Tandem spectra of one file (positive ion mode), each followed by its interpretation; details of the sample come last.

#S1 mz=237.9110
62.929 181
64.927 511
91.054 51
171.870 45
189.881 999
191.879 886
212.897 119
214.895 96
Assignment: Reads as inorganic or metal-containing ion. Confidence 0.80. Retention 22.4 min.

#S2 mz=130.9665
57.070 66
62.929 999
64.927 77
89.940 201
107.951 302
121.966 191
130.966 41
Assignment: Reads as copper adduct ion (CuC3H4N2+). Confidence 0.96. Retention 22.4 min.

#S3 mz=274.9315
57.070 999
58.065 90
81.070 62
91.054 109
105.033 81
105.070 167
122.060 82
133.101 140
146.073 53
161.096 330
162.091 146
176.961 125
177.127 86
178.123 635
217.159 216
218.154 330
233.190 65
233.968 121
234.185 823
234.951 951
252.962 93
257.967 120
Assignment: By mass alone: 58.065 C3H8N+, 57.070 C4H9+. Formula: undetermined. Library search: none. Retention 22.4 min.

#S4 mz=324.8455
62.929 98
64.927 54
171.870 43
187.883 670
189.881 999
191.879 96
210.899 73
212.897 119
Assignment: Reads as inorganic or metal-containing ion. Confidence 0.65. Retention 22.4 min.

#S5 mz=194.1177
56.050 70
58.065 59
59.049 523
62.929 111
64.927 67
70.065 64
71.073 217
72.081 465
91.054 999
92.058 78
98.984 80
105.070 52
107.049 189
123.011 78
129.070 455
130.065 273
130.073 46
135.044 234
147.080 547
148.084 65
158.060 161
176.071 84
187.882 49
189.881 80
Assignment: Likely formula C11H15NO2 ([M+H]+, ion C11H16NO2+). Confidence 0.70. Retention 22.4 min.
Assigned peaks: m/z 147.080 C10H11O+; m/z 135.044 C8H7O2+; m/z 130.065 C9H8N+; m/z 129.070 C10H9+; m/z 107.049 C7H7O+; m/z 105.070 C8H9+; m/z 91.054 C7H7+; m/z 72.081 C4H10N+; m/z 70.065 C4H8N+; m/z 59.049 C3H7O+; m/z 58.065 C3H8N+; m/z 56.050 C3H6N+

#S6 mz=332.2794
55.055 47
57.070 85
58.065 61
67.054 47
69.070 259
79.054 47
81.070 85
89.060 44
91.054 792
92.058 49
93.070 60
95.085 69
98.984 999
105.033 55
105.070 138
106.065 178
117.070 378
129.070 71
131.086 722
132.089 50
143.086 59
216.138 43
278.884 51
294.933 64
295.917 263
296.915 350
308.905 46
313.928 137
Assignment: Ion formula probably C18H38NO4+. This spectrum alone may not be enough to confirm it. Confidence 0.68. Retention 22.4 min.
Assigned peaks: m/z 143.086 C11H11+; m/z 131.086 C10H11+; m/z 129.070 C10H9+; m/z 117.070 C9H9+; m/z 106.065 C7H8N+; m/z 105.070 C8H9+; m/z 105.033 C7H5O+; m/z 95.085 C7H11+; m/z 93.070 C7H9+; m/z 91.054 C7H7+; m/z 81.070 C6H9+; m/z 79.054 C6H7+; m/z 69.070 C5H9+; m/z 67.054 C5H7+; m/z 58.065 C3H8N+; m/z 57.070 C4H9+; m/z 55.055 C4H7+

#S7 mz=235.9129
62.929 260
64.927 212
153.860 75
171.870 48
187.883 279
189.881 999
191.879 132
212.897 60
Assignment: Reads as inorganic or metal-containing ion. Confidence 0.80. Retention 22.4 min.

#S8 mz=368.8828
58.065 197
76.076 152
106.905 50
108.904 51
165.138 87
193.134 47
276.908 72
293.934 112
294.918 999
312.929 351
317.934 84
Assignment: Reads as inorganic or metal-containing ion. Confidence 0.65. Retention 22.4 min.

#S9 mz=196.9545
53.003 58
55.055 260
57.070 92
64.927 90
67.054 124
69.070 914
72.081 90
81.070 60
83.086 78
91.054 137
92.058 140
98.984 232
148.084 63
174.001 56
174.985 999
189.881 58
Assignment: Formula: undetermined. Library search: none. Retention 22.5 min.

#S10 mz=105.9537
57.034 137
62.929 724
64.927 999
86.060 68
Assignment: Reads as inorganic or metal-containing ion. Confidence 0.80. Retention 22.5 min.

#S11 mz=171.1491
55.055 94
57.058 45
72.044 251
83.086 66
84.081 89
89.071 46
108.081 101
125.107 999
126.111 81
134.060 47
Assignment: Ion formula probably C9H19N2O+. This spectrum alone may not be enough to confirm it. Confidence 0.74. Retention 22.5 min.
Assigned peaks: m/z 125.107 C7H13N2+; m/z 108.081 C7H10N+; m/z 89.071 C3H9N2O+; m/z 84.081 C5H10N+; m/z 83.086 C6H11+; m/z 72.044 C3H6NO+; m/z 55.055 C4H7+

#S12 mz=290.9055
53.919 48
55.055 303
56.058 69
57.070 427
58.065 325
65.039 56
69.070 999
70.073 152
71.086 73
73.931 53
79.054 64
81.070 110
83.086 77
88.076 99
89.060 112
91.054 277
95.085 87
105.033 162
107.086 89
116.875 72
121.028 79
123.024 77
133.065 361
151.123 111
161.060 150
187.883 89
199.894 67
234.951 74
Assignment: By mass alone: 89.060 C4H9O2+, 88.076 C4H10NO+, 83.086 C6H11+, 81.070 C6H9+, 79.054 C6H7+, 71.086 C5H11+, 69.070 C5H9+, 65.039 C5H5+, 58.065 C3H8N+, 57.070 C4H9+, 55.055 C4H7+. Formula: undetermined. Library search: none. Retention 22.6 min.

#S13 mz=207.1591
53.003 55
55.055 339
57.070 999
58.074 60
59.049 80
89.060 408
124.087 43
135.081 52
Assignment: [M+H]+ of C10H22O4; best candidate, uncertain: Triethylene glycol monobutyl ether, CCCCOCCOCCOCCO. Class: Organooxygen compounds. Confidence 0.57. Retention 22.6 min.
Possible structures for C10H22O4 [M+H]+ (probability): 0.57 Triethylene glycol monobutyl ether, CCCCOCCOCCOCCO; 0.43 none of these
Assigned peaks: m/z 89.060 C4H9O2+; m/z 59.049 C3H7O+; m/z 57.070 C4H9+; m/z 55.055 C4H7+; m/z 53.003 C3HO+

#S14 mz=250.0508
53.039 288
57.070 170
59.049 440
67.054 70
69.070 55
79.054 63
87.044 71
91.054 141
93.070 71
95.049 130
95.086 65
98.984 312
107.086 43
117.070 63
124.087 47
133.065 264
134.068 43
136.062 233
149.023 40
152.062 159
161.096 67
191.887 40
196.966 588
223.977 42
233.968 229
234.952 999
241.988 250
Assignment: Ion formula probably C7H17KNO4S+. Another ion of the same compound would help confirm this. Much of the strong signal is not assigned to this ion. Retention 22.7 min.

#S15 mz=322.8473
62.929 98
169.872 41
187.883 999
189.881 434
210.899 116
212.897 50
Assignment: Reads as inorganic or metal-containing ion. Confidence 0.80. Retention 22.7 min.

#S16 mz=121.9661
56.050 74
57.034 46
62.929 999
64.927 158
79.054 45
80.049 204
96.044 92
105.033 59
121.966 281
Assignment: Reads as inorganic or metal-containing ion. Confidence 0.80. Retention 22.7 min.

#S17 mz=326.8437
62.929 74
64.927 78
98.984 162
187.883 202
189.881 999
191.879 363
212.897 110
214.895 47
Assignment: Reads as inorganic or metal-containing ion. Confidence 0.65. Retention 22.7 min.

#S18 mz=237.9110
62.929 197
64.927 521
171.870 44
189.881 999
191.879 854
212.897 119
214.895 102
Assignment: Reads as inorganic or metal-containing ion. Confidence 0.80. Retention 22.7 min.

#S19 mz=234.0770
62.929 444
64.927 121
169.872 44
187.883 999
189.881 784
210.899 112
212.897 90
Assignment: Ion formula C7H17NNaO4S+; adduct and structure open. Another ion of the same compound would help confirm this. Much of the strong signal is not assigned to this ion. Retention 22.8 min.

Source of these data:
Organism or sample type: Escherichia coli
Mass spectrometer: Exactive (Thermo Scientific)
Study: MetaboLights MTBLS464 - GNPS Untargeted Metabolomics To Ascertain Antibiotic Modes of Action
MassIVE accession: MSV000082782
